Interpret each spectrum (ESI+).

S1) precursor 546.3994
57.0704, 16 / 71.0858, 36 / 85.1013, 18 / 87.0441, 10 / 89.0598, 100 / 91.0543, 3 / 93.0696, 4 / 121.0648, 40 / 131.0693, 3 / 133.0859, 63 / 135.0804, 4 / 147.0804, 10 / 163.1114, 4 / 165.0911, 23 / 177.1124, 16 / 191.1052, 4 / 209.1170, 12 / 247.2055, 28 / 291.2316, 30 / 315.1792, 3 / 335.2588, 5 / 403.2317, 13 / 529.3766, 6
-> [M+NH4]+ of C29H52O8; a weak lead is CCCCCCCCCc1ccc(OCCOCCOCCOCCOCCOCCOCCO)cc1 or something close to it. Class: Benzene and substituted derivatives. Elutes at 6.9 min.
Peak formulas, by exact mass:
57.0704 C4H9+
71.0858 C5H11+
85.1013 C6H13+
87.0441 C4H7O2+
93.0696 C7H9+
121.0648 C8H9O+
135.0804 C9H11O+
147.0804 C10H11O+
165.0911 C10H13O2+
209.1170 C12H17O3+
247.2055 C17H27O+
291.2316 C19H31O2+
403.2317 C20H35O8+
Structure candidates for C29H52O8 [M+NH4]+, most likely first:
CCCCCCCCCc1ccc(OCCOCCOCCOCCOCCOCCOCCO)cc1, p=0.22
CCCCCCC(C)(C)c1ccc(OCCOCCOCCOCCOCCOCCOCCO)cc1, p=0.18
something else, p=0.60

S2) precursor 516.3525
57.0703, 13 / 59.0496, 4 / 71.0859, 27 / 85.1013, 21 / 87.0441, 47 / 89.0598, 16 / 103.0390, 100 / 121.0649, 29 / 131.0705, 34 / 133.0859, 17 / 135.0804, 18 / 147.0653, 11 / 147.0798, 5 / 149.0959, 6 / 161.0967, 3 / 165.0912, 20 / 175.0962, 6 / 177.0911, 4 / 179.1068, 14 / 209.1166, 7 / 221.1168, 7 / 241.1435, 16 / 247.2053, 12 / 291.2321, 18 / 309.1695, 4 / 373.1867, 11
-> [M+NH4]+ of C27H46O8; a weak lead is CCCCCCCCCc1ccc(OCCOCCOCCOCCOCCOCC(=O)O)cc1 or something close to it. Elutes at 6.9 min.
Peak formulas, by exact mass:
57.0703 C4H9+
71.0859 C5H11+
85.1013 C6H13+
87.0441 C4H7O2+
103.0390 C4H7O3+
121.0649 C8H9O+
131.0705 C6H11O3+
135.0804 C9H11O+
147.0653 C6H11O4+
147.0798 C10H11O+
149.0959 C10H13O+
165.0912 C10H13O2+
175.0962 C8H15O4+
177.0911 C11H13O2+
179.1068 C11H15O2+
209.1166 C12H17O3+
221.1168 C13H17O3+
241.1435 C13H21O4+
247.2053 C17H27O+
291.2321 C19H31O2+
373.1867 C18H29O8+
Structure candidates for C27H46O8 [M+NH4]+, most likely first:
CCCCCCCCCc1ccc(OCCOCCOCCOCCOCCOCC(=O)O)cc1, p=0.42
CCC(C)CCC(CC)c1ccc(OCCOCCOCCOCCOCCOCC(=O)O)cc1, p=0.08
something else, p=0.50

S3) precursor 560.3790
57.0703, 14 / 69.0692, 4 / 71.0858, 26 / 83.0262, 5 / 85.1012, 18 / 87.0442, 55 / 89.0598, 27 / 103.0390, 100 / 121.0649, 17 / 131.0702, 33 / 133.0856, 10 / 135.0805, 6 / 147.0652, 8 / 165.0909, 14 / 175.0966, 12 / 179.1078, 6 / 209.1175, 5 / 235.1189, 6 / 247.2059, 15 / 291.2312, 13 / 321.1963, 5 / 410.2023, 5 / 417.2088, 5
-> [M+NH4]+ of C29H50O9; a weak lead is CCCCCCCCCc1ccc(OCCOCCOCCOCCOCCOCCOCC(=O)O)cc1 or something close to it. Elutes at 6.9 min.
Peak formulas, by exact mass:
57.0703 C4H9+
69.0692 C5H9+
71.0858 C5H11+
85.1012 C6H13+
87.0442 C4H7O2+
89.0598 C4H9O2+
103.0390 C4H7O3+
121.0649 C8H9O+
131.0702 C6H11O3+
135.0805 C9H11O+
147.0652 C6H11O4+
165.0909 C10H13O2+
175.0966 C8H15O4+
209.1175 C12H17O3+
247.2059 C17H27O+
291.2312 C19H31O2+
Structure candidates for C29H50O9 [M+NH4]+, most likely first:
CCCCCCCCCc1ccc(OCCOCCOCCOCCOCCOCCOCC(=O)O)cc1, p=0.36
CCC(C)CCC(CC)c1ccc(OCCOCCOCCOCCOCCOCCOCC(=O)O)cc1, p=0.08
something else, p=0.56

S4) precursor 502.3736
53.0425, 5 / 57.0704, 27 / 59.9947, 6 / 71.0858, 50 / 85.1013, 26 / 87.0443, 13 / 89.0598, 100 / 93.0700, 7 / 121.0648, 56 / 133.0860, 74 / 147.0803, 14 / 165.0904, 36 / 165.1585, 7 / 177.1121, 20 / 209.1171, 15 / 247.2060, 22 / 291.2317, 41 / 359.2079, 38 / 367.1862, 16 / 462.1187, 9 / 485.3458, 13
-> [M+NH4]+ of C27H48O7; a weak lead is CCCCCCCCCc1ccc(OCCOCCOCCOCCOCCOCCO)cc1 or something close to it. Class: Benzene and substituted derivatives. Elutes at 6.9 min.
Peak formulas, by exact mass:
57.0704 C4H9+
71.0858 C5H11+
85.1013 C6H13+
87.0443 C4H7O2+
93.0700 C7H9+
121.0648 C8H9O+
147.0803 C10H11O+
165.0904 C10H13O2+
209.1171 C12H17O3+
247.2060 C17H27O+
485.3458 C27H49O7+
Structure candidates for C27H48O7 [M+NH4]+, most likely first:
CCCCCCC(C)(C)c1ccc(OCCOCCOCCOCCOCCOCCO)cc1, p=0.21
CCCCCCCCCc1ccc(OCCOCCOCCOCCOCCOCCO)cc1, p=0.14
something else, p=0.65

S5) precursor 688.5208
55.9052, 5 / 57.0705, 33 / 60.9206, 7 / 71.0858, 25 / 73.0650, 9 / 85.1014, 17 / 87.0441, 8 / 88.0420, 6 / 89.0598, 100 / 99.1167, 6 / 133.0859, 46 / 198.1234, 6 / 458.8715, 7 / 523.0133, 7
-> [M+NH4]+ of C34H70O12; a weak lead is CCCCCCCCCCCCOCCOCCOCCOCCOCCOCCOCCOCCOCCOCCOCCO or something close to it. Class: Organooxygen compounds. Elutes at 7.0 min.
Peak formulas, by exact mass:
57.0705 C4H9+
71.0858 C5H11+
73.0650 C4H9O+
85.1014 C6H13+
87.0441 C4H7O2+
89.0598 C4H9O2+
99.1167 C7H15+
Structure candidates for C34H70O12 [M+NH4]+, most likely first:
CCCCCCCCCCCCOCCOCCOCCOCCOCCOCCOCCOCCOCCOCCOCCO, p=0.56
something else, p=0.44

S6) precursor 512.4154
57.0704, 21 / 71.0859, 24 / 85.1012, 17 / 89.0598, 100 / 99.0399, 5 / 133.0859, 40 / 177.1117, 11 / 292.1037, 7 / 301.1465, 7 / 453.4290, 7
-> [M+NH4]+ of C26H54O8; a weak lead is Dodecylheptaglycol, CCCCCCCCCCCCOCCOCCOCCOCCOCCOCCOCCO or something close to it. Class: Organooxygen compounds. Elutes at 7.1 min.
Peak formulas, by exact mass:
57.0704 C4H9+
71.0859 C5H11+
85.1012 C6H13+
89.0598 C4H9O2+
177.1117 C8H17O4+
Structure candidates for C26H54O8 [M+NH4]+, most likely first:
Dodecylheptaglycol, CCCCCCCCCCCCOCCOCCOCCOCCOCCOCCOCCO, p=0.51
something else, p=0.49

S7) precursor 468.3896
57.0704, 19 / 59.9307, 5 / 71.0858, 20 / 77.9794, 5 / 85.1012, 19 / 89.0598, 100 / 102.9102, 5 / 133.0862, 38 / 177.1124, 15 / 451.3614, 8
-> [M+NH4]+ of C24H50O7; a weak lead is Hexaethylene glycol monododecyl ether, CCCCCCCCCCCCOCCOCCOCCOCCOCCOCCO or something close to it. Class: Organooxygen compounds. Elutes at 7.1 min.
Peak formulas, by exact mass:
57.0704 C4H9+
71.0858 C5H11+
85.1012 C6H13+
Structure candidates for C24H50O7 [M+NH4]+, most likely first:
Hexaethylene glycol monododecyl ether, CCCCCCCCCCCCOCCOCCOCCOCCOCCOCCO, p=0.55
something else, p=0.45

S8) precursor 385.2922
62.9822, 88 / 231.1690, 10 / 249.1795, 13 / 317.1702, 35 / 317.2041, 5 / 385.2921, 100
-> The ion is C20H42NaO5+. This ion alone may not settle the call. Much of the strong signal is not assigned to this ion. Elutes at 7.2 min.

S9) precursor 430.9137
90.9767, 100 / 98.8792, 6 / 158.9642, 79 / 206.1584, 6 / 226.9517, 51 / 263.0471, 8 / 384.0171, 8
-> Reads as salt cluster ion (C6H6O12Na7+). Elutes at 7.3 min.

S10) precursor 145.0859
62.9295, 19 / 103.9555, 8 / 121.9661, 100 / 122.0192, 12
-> C7H13O3+; most likely C7H12O3 as [M+H]+. No structure assigned. Much of the strong signal is not assigned to this ion. Elutes at 7.3 min.

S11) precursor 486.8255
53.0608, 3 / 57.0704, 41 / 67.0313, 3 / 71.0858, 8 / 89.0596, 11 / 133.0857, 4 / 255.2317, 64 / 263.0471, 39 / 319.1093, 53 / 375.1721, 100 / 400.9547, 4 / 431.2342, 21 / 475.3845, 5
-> Low-mass fragments fit 89.0596 C4H9O2+, 71.0858 C5H11+, 57.0704 C4H9+. Elutes at 7.3 min.

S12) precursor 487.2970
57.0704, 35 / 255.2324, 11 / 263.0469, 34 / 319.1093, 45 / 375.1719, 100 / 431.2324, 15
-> Tentatively CC(C)(C)c1cc2c(c(C(C)(C)C)c1)OP(=O)(O)Oc1c(cc(C(C)(C)C)cc1C(C)(C)C)C2 (C29H43O4P, [M+H]+). Class: Organic phosphoric acids and derivatives. Elutes at 7.3 min.
Peak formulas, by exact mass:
57.0704 C4H9+
263.0469 C13H12O4P+
319.1093 C17H20O4P+
375.1719 C21H28O4P+
Structure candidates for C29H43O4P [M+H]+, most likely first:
CC(C)(C)c1cc2c(c(C(C)(C)C)c1)OP(=O)(O)Oc1c(cc(C(C)(C)C)cc1C(C)(C)C)C2, p=0.53
CC(C)(C)c1ccc2c(C(C)(C)C)c1Cc1c(C(C)(C)C)ccc(c1C(C)(C)C)OP(=O)(O)O2, p=0.04
COP1(=O)Oc2c(cc(C(C)(C)C)cc2C(C)(C)C)-c2cc(C(C)(C)C)cc(C(C)(C)C)c2O1, p=0.04
CC(C)(C)c1cc2c(c(C(C)(C)C)c1)Cc1c(cc(C(C)(C)C)cc1C(C)(C)C)OP(=O)(O)O2, p=0.04
something else, p=0.35

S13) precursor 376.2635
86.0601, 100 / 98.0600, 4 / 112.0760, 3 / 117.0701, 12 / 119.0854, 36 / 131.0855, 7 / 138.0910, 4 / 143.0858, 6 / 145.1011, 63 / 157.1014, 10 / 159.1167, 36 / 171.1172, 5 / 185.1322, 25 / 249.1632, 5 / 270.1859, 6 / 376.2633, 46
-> Tentative composition C26H34NO+. Elutes at 7.3 min.
Peak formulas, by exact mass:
86.0601 C4H8NO+
98.0600 C5H8NO+
117.0701 C9H9+
119.0854 C9H11+
131.0855 C10H11+
143.0858 C11H11+
145.1011 C11H13+
157.1014 C12H13+
159.1167 C12H15+
171.1172 C13H15+
185.1322 C14H17+
249.1632 C19H21+
270.1859 C18H24NO+
376.2633 C26H34NO+ precursor

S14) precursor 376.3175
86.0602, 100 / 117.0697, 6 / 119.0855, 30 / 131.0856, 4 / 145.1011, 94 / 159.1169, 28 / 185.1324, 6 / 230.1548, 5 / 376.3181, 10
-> Low-mass fragments fit 159.1169 C12H15+, 145.1011 C11H13+, 119.0855 C9H11+, 117.0697 C9H9+, 86.0602 C4H8NO+. Formula candidates: C19H42N3O4+ (93% of fragment height). Elutes at 7.4 min.

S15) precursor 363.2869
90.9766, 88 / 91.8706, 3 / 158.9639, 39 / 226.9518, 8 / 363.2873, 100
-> The ion is C21H40NaO3+. This ion alone may not settle the call. Much of the strong signal is not assigned to this ion. Elutes at 7.4 min.

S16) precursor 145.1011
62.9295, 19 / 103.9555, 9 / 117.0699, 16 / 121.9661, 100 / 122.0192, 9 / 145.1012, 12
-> The ion is C11H13+. A better scan would help confirm this. Much of the strong signal is not assigned to this ion. Elutes at 7.4 min.

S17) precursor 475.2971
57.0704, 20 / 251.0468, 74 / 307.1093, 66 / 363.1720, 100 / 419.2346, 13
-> Tentatively bis(2,4-ditert-butylphenyl) hydrogen phosphate, CC(C)(C)c1ccc(OP(=O)(O)Oc2ccc(C(C)(C)C)cc2C(C)(C)C)c(C(C)(C)C)c1 (C28H43O4P, [M+H]+). Class: Organic phosphoric acids and derivatives. Elutes at 7.6 min.
Peak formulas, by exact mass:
57.0704 C4H9+
251.0468 C12H12O4P+
307.1093 C16H20O4P+
363.1720 C20H28O4P+
419.2346 C24H36O4P+
Structure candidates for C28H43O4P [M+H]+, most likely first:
bis(2,4-ditert-butylphenyl) hydrogen phosphate, CC(C)(C)c1ccc(OP(=O)(O)Oc2ccc(C(C)(C)C)cc2C(C)(C)C)c(C(C)(C)C)c1, p=0.59
something else, p=0.41

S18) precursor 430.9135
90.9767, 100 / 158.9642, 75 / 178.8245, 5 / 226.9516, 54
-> Reads as salt cluster ion (C6H6O12Na7+). Elutes at 7.6 min.

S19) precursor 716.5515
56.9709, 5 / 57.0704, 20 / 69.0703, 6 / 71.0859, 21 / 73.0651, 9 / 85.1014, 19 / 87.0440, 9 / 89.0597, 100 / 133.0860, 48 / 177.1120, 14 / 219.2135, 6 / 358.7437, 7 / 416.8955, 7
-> [M+NH4]+ of C36H74O12; a weak lead is CCCCCCCCCCCCCCOCCOCCOCCOCCOCCOCCOCCOCCOCCOCCOCCO or something close to it. Class: Organooxygen compounds. Elutes at 7.8 min.
Peak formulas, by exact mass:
57.0704 C4H9+
69.0703 C5H9+
71.0859 C5H11+
73.0651 C4H9O+
85.1014 C6H13+
87.0440 C4H7O2+
89.0597 C4H9O2+
177.1120 C8H17O4+
Structure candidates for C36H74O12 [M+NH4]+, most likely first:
CCCCCCCCCCCCCCOCCOCCOCCOCCOCCOCCOCCOCCOCCOCCOCCO, p=0.56
something else, p=0.44

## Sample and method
Source given for the study: environmental samples
Instrument: Q Exactive
Method: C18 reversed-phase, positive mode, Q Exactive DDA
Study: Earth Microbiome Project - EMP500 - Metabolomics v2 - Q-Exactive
